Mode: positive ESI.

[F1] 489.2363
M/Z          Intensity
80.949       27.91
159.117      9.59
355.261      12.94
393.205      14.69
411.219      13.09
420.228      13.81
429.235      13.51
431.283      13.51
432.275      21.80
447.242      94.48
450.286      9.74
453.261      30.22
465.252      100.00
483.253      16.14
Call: Precursor loses HCl to 453.261. By mass alone: 159.117 C12H15+. Retention time: 297 s.

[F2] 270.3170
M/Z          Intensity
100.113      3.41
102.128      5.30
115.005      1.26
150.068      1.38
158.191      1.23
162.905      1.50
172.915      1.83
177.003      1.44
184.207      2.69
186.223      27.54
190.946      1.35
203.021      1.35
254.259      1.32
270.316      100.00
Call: The ion is C18H40N+. This scan alone may not settle the call. Retention time: 323 s.

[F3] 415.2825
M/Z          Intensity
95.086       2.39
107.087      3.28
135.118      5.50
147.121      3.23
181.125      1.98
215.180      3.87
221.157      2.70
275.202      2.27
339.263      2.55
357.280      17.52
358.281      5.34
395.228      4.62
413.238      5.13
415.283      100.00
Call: The ion is C24H40NaO4+. This scan alone may not settle the call. Retention time: 354 s.

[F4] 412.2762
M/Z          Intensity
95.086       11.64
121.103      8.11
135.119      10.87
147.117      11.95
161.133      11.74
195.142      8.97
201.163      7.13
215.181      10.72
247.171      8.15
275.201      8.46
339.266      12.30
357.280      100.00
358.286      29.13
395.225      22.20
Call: By mass alone: 161.133 C12H17+, 147.117 C11H15+, 95.086 C7H11+. Retention time: 357 s.

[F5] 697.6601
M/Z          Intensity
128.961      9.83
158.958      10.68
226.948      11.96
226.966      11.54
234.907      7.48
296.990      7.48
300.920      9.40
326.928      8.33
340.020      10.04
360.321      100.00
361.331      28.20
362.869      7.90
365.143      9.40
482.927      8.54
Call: The ion is C44H86N2NaO2+. This scan alone may not settle the call. Retention time: 386 s.

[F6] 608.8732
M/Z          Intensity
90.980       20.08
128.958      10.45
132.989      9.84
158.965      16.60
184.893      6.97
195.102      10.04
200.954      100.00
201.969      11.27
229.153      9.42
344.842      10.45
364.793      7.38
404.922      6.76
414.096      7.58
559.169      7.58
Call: Likely inorganic or metal-containing ion. Estimated probability 0.65. Retention time: 388 s.

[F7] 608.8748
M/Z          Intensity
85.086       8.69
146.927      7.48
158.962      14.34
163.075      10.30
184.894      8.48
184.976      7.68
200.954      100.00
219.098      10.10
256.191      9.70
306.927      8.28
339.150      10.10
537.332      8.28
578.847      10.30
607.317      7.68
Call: Likely inorganic or metal-containing ion. This scan alone may not settle the call. Estimated probability 0.77. Retention time: 389 s.

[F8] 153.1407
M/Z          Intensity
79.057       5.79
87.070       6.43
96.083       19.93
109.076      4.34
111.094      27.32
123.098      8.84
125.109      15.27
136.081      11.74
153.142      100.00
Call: Precursor loses C2H4 to 125.109, C3H6 to 111.094. Retention time: 396 s.

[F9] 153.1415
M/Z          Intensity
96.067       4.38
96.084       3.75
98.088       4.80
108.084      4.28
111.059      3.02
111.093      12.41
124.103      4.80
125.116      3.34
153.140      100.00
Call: Precursor loses C2H7N to 108.084. Retention time: 399 s.

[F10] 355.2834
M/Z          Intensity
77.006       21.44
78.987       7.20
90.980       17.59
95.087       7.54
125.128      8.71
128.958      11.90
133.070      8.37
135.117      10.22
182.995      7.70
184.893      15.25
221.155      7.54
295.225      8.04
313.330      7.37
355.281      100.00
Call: By mass alone: 135.117 C10H15+. Retention time: 401 s.

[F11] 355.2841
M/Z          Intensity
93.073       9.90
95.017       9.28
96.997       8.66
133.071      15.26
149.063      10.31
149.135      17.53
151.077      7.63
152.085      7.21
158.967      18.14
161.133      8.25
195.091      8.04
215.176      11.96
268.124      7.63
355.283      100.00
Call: Ion formula probably C21H39O4+. This scan alone may not settle the call. Retention time: 402 s.

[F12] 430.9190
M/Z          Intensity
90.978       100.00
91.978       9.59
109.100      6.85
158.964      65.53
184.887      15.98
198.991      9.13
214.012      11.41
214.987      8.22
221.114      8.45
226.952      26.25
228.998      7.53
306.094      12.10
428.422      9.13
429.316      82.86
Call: Likely inorganic or metal-containing ion. Estimated probability 0.80. Retention time: 404 s.

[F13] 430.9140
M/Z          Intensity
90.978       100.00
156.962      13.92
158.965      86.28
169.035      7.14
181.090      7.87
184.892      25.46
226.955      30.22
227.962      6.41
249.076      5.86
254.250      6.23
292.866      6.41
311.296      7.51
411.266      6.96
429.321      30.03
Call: Probably not a sample metabolite as such: salt cluster ion, C6H6O12Na7+. Estimated probability 0.84. Retention time: 405 s.

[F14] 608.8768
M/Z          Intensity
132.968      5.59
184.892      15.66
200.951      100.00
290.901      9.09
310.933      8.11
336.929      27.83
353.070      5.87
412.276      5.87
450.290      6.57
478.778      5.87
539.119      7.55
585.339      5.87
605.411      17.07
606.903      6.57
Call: Likely inorganic or metal-containing ion. This scan alone may not settle the call. Estimated probability 0.78. Retention time: 406 s.

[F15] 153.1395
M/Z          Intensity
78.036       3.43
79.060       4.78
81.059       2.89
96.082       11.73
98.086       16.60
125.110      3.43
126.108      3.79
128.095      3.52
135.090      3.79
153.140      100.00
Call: The ion is C9H17N2+. This scan alone may not settle the call. Retention time: 407 s.

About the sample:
Sample origin: Cutibacterium acnes
Instrument: maXis
Extract: methanol
Time: 72 h anaerobic incubation
Method: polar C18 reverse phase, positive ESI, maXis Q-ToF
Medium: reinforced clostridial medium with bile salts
Strain: Propionibacterium acnes HL027PA1
Material: bacterial culture
Project: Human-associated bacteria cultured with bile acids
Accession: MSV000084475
